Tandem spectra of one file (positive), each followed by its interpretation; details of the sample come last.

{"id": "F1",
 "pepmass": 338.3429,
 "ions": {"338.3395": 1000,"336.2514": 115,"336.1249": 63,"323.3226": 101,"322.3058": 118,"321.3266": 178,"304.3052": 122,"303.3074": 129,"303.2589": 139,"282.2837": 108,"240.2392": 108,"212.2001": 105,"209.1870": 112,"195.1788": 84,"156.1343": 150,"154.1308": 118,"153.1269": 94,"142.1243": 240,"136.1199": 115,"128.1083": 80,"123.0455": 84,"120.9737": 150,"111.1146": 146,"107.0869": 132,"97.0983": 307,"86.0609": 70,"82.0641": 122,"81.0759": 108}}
Ion formula C22H44NO+; adduct and structure open. A better scan would help confirm this. Some main peaks are unassigned, so the spectrum may be mixed. Eluted at 6.8 min.

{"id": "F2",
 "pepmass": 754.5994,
 "ions": {"754.5959": [1000, "precursor"],"752.5844": 384,"737.5779": 46,"736.5832": [82, "C47H78NO5+ (loss of H2O)"],"735.6255": 45,"734.5695": 85,"696.5884": [47, "C45H78NO4+ (loss of C2H2O2)"],"695.5709": 145,"694.5750": [396, "C45H76NO4+ (loss of C2H4O2)"],"693.5618": 76,"692.5570": [143, "C45H74NO4+ (loss of C2H6O2)"],"677.5729": [73, "C42H77O6+ (loss of C5H3N)"],"676.5641": [94, "C45H74NO3+ (loss of C2H6O3)"],"617.5472": [149, "C40H73O4+"],"255.2130": 251,"196.1345": 59,"184.0728": [56, "C9H12O4+•"],"173.1317": [101, "C13H17+"],"161.1333": [220, "C12H17+"],"160.1107": 70,"159.1171": [49, "C12H15+"],"147.1170": [141, "C11H15+"],"147.0800": [54, "C10H11O+"],"135.0765": 51,"133.0996": 74,"130.0674": 51,"121.0640": [157, "C8H9O+"],"120.0809": [58, "C8H10N+"]}}
Ion formula probably C47H80NO6+. Eluted at 7.1 min.

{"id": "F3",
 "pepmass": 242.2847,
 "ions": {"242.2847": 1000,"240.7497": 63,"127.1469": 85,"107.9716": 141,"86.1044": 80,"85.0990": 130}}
Ion formula C16H36N+; adduct and structure open. Eluted at 7.1 min.

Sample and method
Mass spectrometer: maXis
Run type: blank
Method: RP C18 LC-MS/MS positive, maXis qTOF
Data set: AMG 500 antibiotics 09222016
